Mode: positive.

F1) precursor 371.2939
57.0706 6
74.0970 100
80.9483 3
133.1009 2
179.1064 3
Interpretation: Likely siloxane background ion. This scan alone may not settle the call. tR 641 s.

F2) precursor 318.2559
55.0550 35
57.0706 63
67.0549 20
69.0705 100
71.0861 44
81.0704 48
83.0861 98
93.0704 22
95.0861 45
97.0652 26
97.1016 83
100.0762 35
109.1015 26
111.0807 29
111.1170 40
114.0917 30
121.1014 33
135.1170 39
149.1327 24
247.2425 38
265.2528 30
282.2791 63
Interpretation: Neutral losses: HCl to 282.2791. By mass alone: 149.1327 C11H17+, 135.1170 C10H15+, 121.1014 C9H13+, 114.0917 C6H12NO+, 111.1170 C8H15+, 111.0807 C7H11O+, 109.1015 C8H13+, 100.0762 C5H10NO+, 97.1016 C7H13+, 97.0652 C6H9O+, 95.0861 C7H11+, 93.0704 C7H9+, 83.0861 C6H11+, 81.0704 C6H9+, 71.0861 C5H11+, 69.0705 C5H9+, 67.0549 C5H7+. No confident formula. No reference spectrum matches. tR 652 s.

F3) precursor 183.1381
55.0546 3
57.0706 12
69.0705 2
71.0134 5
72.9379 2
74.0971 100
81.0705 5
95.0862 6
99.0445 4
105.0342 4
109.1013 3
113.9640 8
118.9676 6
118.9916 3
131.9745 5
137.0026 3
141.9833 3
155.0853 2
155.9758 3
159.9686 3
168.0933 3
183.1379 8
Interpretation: Tentative composition C11H19O2+. Much of the strong signal is not assigned to this ion. tR 619 s.

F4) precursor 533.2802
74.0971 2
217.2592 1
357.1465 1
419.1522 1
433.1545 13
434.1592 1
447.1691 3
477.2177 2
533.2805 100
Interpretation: Composition C35H37N2O3+; not identified further. tR 638 s.

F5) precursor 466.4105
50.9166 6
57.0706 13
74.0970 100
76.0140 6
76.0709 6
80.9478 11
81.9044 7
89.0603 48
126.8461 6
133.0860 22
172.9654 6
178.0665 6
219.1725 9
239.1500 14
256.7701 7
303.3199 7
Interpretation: Tentative composition C25H56NO6+. tR 641 s.
Assigned peaks: m/z 239.1500 C10H23O6+; m/z 57.0706 C4H9+

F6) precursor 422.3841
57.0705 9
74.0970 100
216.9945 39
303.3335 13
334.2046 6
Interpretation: By mass alone: 74.0970 C4H12N+, 57.0705 C4H9+. No confident formula. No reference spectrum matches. tR 616 s.

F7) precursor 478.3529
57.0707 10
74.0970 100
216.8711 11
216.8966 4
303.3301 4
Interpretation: Tentative composition C28H48NO5+. tR 648 s.
Structure candidates for C28H47NO5 [M+H]+, most likely first: CCCCNC(=O)CC(O)CC(O)CCC1C(C)C=CC2=CC(C)CC(OC(=O)C(C)CC)C21 (0.13); none of these (0.87)
Assigned peaks: m/z 74.0970 C4H12N+; m/z 57.0707 C4H9+

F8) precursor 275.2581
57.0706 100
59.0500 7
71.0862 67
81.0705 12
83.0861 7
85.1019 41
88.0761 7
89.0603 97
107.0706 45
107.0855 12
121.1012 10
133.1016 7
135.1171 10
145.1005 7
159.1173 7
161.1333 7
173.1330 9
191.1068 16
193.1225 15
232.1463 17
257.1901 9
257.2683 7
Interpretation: [M+H]+ of C16H34O3; a weak lead is 2-(2-dodecoxyethoxy)ethanol, CCCCCCCCCCCCOCCOCCO or something close to it. tR 633 s.
Structure candidates for C16H34O3 [M+H]+, most likely first: 2-(2-dodecoxyethoxy)ethanol, CCCCCCCCCCCCOCCOCCO (0.65); none of these (0.35)
Assigned peaks: m/z 135.1171 C10H15+; m/z 121.1012 C9H13+; m/z 107.0855 C8H11+; m/z 107.0706 C4H11O3+; m/z 85.1019 C6H13+; m/z 83.0861 C6H11+; m/z 81.0705 C6H9+; m/z 71.0862 C5H11+; m/z 59.0500 C3H7O+; m/z 57.0706 C4H9+

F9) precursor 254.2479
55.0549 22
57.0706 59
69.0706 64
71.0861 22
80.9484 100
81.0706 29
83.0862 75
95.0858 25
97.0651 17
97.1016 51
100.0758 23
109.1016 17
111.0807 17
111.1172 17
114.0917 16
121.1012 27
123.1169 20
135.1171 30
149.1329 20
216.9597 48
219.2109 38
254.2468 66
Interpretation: Neutral losses: H2O + NH3 to 219.2109. By mass alone: 123.1169 C9H15+, 114.0917 C6H12NO+, 111.1172 C8H15+, 111.0807 C7H11O+, 109.1016 C8H13+, 100.0758 C5H10NO+, 97.1016 C7H13+, 97.0651 C6H9O+, 95.0858 C7H11+, 83.0862 C6H11+, 81.0706 C6H9+, 71.0861 C5H11+, 69.0706 C5H9+. No confident formula. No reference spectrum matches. tR 626 s.

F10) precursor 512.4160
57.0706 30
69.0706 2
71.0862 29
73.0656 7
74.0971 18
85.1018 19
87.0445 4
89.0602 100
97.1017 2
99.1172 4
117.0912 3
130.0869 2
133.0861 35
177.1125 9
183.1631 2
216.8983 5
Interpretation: [M+NH4]+ of C26H54O8; a weak lead is Dodecylheptaglycol, CCCCCCCCCCCCOCCOCCOCCOCCOCCOCCOCCO or something close to it. Likely class: Organooxygen compounds. tR 628 s.
Structure candidates for C26H54O8 [M+NH4]+, most likely first: Dodecylheptaglycol, CCCCCCCCCCCCOCCOCCOCCOCCOCCOCCOCCO (0.52); none of these (0.48)
Assigned peaks: m/z 177.1125 C8H17O4+; m/z 133.0861 C6H13O3+; m/z 99.1172 C7H15+; m/z 89.0602 C4H9O2+; m/z 87.0445 C4H7O2+; m/z 85.1018 C6H13+; m/z 73.0656 C4H9O+; m/z 71.0862 C5H11+; m/z 57.0706 C4H9+

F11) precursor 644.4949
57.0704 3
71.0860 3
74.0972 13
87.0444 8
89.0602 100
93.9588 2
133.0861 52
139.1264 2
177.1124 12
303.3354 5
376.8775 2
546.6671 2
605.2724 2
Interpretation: [M+NH4]+ of C32H66O11; a weak lead is CCCCCCCCCCCCOCCOCCOCCOCCOCCOCCOCCOCCOCCOCCO or something close to it. Likely class: Organooxygen compounds. tR 619 s.
Structure candidates for C32H66O11 [M+NH4]+, most likely first: CCCCCCCCCCCCOCCOCCOCCOCCOCCOCCOCCOCCOCCOCCO (0.65); none of these (0.35)
Assigned peaks: m/z 177.1124 C8H17O4+; m/z 133.0861 C6H13O3+; m/z 89.0602 C4H9O2+; m/z 87.0444 C4H7O2+

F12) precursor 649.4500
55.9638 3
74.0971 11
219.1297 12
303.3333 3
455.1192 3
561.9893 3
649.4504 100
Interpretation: Composition C32H66NaO11+; not identified further. Another ion of the same compound would help confirm this. tR 626 s.

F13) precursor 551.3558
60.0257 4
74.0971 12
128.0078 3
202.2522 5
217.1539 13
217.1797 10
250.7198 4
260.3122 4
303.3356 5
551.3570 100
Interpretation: Composition C29H52NaO8+; not identified further. Another ion of the same compound would help confirm this. tR 620 s.

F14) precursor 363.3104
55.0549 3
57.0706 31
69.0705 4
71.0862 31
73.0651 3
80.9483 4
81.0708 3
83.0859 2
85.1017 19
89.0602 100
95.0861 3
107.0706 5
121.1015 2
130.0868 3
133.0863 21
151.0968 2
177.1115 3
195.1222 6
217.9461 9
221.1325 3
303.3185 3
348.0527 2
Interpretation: Likely 3,6,9,12-Tetraoxatetracosan-1-ol, CCCCCCCCCCCCOCCOCCOCCOCCO or a close isomer (C20H42O5, [M+H]+). tR 633 s.
Structure candidates for C20H42O5 [M+H]+, most likely first: 3,6,9,12-Tetraoxatetracosan-1-ol, CCCCCCCCCCCCOCCOCCOCCOCCO (0.88); none of these (0.12)
Assigned peaks: m/z 107.0706 C4H11O3+; m/z 85.1017 C6H13+; m/z 71.0862 C5H11+; m/z 69.0705 C5H9+; m/z 57.0706 C4H9+

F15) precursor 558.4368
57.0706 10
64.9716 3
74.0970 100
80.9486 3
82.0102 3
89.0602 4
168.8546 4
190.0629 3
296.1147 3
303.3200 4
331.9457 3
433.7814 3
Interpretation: Ranked ion formulas (unconfirmed): C31H60NO7+ 0.51. Under C31H60NO7+: main product ions: 74.0970 C4H12N+, 57.0706 C4H9+. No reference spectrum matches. tR 620 s.

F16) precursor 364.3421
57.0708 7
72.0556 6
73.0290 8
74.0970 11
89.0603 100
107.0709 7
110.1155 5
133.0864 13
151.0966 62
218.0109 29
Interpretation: [M+NH4]+ of C20H42O4; a weak lead is 2-[2-(2-tetradecoxyethoxy)ethoxy]ethanol, CCCCCCCCCCCCCCOCCOCCOCCO or something close to it. Likely class: Organooxygen compounds. tR 653 s.
Structure candidates for C20H42O4 [M+NH4]+, most likely first: 2-[2-(2-tetradecoxyethoxy)ethoxy]ethanol, CCCCCCCCCCCCCCOCCOCCOCCO (0.57); none of these (0.43)
Assigned peaks: m/z 151.0966 C6H15O4+; m/z 107.0709 C4H11O3+; m/z 73.0290 C3H5O2+; m/z 57.0708 C4H9+

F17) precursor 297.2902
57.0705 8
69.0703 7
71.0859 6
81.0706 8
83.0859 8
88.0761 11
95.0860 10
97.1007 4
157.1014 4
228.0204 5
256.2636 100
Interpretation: Tentative composition C18H37N2O+. tR 648 s.
Assigned peaks: m/z 256.2636 C16H34NO+ (loss of C2H3N); m/z 97.1007 C7H13+; m/z 95.0860 C7H11+; m/z 88.0761 C4H10NO+; m/z 83.0859 C6H11+; m/z 81.0706 C6H9+; m/z 71.0859 C5H11+; m/z 69.0703 C5H9+; m/z 57.0705 C4H9+

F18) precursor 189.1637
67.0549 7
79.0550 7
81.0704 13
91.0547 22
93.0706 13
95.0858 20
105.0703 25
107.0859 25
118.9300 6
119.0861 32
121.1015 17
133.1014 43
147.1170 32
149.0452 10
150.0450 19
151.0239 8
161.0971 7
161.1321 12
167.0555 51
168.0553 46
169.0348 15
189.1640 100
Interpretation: Composition C14H21+; not identified further. tR 634 s.
Assigned peaks: m/z 189.1640 C14H21+ (precursor); m/z 161.1321 C12H17+ (loss of C2H4); m/z 147.1170 C11H15+ (loss of C3H6); m/z 133.1014 C10H13+ (loss of C4H8); m/z 121.1015 C9H13+ (loss of C5H8); m/z 119.0861 C9H11+ (loss of C5H10); m/z 107.0859 C8H11+ (loss of C6H10); m/z 105.0703 C8H9+ (loss of C6H12); m/z 95.0858 C7H11+ (loss of C7H10); m/z 93.0706 C7H9+ (loss of C7H12); m/z 91.0547 C7H7+ (loss of C7H14); m/z 81.0704 C6H9+; m/z 79.0550 C6H7+; m/z 67.0549 C5H7+

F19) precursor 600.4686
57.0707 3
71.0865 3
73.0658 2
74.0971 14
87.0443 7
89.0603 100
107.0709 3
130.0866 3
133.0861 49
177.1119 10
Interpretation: Likely Polidocanol, CCCCCCCCCCCCOCCOCCOCCOCCOCCOCCOCCOCCOCCO or a close isomer (C30H62O10, [M+NH4]+). Likely class: Organooxygen compounds. tR 620 s.
Structure candidates for C30H62O10 [M+NH4]+, most likely first: Polidocanol, CCCCCCCCCCCCOCCOCCOCCOCCOCCOCCOCCOCCOCCO (0.88); none of these (0.12)
Assigned peaks: m/z 177.1119 C8H17O4+; m/z 133.0861 C6H13O3+; m/z 89.0603 C4H9O2+; m/z 87.0443 C4H7O2+

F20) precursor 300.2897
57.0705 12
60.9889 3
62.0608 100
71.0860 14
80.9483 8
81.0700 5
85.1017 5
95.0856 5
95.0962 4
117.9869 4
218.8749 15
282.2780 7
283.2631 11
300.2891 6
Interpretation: Likely Palmitoylethanolamide, CCCCCCCCCCCCCCCC(=O)NCCO or a close isomer (C18H37NO2, [M+H]+). tR 637 s.
Structure candidates for C18H37NO2 [M+H]+, most likely first: Palmitoylethanolamide, CCCCCCCCCCCCCCCC(=O)NCCO (0.86); none of these (0.14)
Assigned peaks: m/z 300.2891 C18H38NO2+ (precursor); m/z 95.0856 C7H11+; m/z 85.1017 C6H13+; m/z 81.0700 C6H9+; m/z 71.0860 C5H11+; m/z 62.0608 C2H8NO+; m/z 57.0705 C4H9+

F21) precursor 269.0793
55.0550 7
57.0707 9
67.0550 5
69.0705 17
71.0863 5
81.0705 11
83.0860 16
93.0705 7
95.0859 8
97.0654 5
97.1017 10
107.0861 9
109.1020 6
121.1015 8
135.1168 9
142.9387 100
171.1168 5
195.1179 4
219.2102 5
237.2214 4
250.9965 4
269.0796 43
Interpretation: By mass alone: 109.1020 C8H13+, 107.0861 C8H11+, 97.1017 C7H13+, 97.0654 C6H9O+, 95.0859 C7H11+, 93.0705 C7H9+, 83.0860 C6H11+, 81.0705 C6H9+, 69.0705 C5H9+. No confident formula. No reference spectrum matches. tR 641 s.

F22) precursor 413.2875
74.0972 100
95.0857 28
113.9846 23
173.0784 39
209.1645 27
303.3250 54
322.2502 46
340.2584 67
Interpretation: Composition C21H42NaO6+; not identified further. Another ion of the same compound would help confirm this. tR 638 s.

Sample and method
Source given for the study: environmental samples
Mass spectrometer: Q Exactive HF
Preparation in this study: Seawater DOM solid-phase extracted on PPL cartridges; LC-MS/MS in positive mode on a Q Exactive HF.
Extract: PPL solid-phase extraction
Material: seawater dissolved organic matter
Method: LC-MS/MS positive mode, Q Exactive HF
Setting: ocean cast 43
Title: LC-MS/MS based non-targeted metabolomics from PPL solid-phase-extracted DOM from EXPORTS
